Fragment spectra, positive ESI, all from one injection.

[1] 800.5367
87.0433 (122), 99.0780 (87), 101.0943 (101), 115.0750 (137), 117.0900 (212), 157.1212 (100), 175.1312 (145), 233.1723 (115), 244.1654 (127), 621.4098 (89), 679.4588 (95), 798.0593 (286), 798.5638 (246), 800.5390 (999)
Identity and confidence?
By mass alone: 157.1212 C9H17O2+, 117.0900 C6H13O2+, 115.0750 C6H11O2+, 87.0433 C4H7O2+. tR 8.8 min.

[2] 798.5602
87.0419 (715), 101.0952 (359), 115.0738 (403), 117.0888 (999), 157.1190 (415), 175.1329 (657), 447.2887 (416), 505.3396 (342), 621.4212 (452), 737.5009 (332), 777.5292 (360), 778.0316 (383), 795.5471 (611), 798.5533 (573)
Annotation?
By mass alone: 101.0952 C6H13O+. tR 8.8 min.

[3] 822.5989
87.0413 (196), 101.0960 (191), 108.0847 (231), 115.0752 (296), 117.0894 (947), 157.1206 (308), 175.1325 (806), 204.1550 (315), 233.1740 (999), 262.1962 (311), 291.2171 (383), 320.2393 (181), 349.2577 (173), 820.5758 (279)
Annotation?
By mass alone: 115.0752 C6H11O2+, 101.0960 C6H13O+. tR 8.9 min.

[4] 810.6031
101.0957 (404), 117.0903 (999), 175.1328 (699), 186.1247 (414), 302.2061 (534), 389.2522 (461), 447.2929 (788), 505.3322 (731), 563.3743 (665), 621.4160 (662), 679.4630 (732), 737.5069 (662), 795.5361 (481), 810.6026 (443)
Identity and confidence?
By mass alone: 117.0903 C6H13O2+, 101.0957 C6H13O+. tR 8.8 min.

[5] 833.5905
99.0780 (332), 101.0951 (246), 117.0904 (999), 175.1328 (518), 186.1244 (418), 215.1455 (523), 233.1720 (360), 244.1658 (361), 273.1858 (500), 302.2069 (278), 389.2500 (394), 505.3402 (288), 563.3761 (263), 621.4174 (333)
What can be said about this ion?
By mass alone: 117.0904 C6H13O2+, 101.0951 C6H13O+. tR 8.9 min.

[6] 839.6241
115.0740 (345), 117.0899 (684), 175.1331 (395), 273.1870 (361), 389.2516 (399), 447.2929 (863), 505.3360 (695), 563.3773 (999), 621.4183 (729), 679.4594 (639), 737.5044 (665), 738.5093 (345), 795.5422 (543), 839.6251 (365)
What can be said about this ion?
By mass alone: 117.0899 C6H13O2+. tR 9.0 min.

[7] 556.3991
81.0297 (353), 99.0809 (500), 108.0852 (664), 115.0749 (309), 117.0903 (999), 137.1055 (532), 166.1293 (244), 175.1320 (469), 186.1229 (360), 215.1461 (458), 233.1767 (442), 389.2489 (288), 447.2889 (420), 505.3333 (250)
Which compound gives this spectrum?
By mass alone: 117.0903 C6H13O2+, 115.0749 C6H11O2+. tR 9.0 min.

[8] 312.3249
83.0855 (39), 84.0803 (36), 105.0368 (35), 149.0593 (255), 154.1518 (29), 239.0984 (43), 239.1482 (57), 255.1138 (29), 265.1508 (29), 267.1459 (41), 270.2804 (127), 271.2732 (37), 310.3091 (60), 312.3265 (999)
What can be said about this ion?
By mass alone: 84.0803 C5H10N+, 83.0855 C6H11+. tR 9.0 min.

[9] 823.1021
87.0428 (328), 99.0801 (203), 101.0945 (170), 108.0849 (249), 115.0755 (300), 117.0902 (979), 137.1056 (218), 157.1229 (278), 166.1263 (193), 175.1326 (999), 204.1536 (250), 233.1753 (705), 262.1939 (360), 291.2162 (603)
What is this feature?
By mass alone: 117.0902 C6H13O2+, 99.0801 C6H11O+. tR 8.9 min.

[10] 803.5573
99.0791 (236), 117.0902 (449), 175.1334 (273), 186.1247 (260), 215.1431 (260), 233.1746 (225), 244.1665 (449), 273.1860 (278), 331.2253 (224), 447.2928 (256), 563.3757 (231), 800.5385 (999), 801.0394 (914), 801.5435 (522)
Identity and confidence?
By mass alone: 117.0902 C6H13O2+. tR 8.8 min.

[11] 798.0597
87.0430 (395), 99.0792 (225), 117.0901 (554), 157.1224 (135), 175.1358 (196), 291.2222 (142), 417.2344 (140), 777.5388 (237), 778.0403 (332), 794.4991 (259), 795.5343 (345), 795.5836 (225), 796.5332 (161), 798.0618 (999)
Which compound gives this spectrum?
By mass alone: 117.0901 C6H13O2+, 87.0430 C4H7O2+. tR 8.9 min.

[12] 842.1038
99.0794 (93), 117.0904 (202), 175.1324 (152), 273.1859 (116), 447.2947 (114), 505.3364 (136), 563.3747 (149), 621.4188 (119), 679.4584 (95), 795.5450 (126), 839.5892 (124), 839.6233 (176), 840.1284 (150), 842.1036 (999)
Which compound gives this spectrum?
By mass alone: 117.0904 C6H13O2+. tR 8.9 min.

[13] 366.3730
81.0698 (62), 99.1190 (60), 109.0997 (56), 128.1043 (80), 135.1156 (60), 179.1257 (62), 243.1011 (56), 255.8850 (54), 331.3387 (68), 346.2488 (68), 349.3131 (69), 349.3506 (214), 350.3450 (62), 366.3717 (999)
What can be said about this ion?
Ion formula probably C24H48NO+. tR 8.9 min.

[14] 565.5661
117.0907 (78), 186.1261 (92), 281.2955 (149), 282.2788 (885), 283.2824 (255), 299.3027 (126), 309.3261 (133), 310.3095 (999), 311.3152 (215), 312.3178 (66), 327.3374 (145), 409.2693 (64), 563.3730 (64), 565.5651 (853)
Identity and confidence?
Ion formula C36H73N2O2+; adduct and structure open. A better scan would help confirm this. tR 8.9 min.

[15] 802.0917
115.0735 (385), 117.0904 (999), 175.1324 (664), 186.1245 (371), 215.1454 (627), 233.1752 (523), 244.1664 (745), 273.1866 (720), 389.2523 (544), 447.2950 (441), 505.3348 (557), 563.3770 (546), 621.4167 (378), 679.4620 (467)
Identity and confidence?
By mass alone: 117.0904 C6H13O2+. tR 8.8 min.

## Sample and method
Organism or sample type: Homo sapiens
Instrument: maXis
Preparation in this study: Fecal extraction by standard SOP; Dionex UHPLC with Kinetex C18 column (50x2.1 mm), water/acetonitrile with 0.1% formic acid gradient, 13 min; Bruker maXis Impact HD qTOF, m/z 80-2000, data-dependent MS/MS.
Sample: material: feces
Project: Danone fermentation study
Accession: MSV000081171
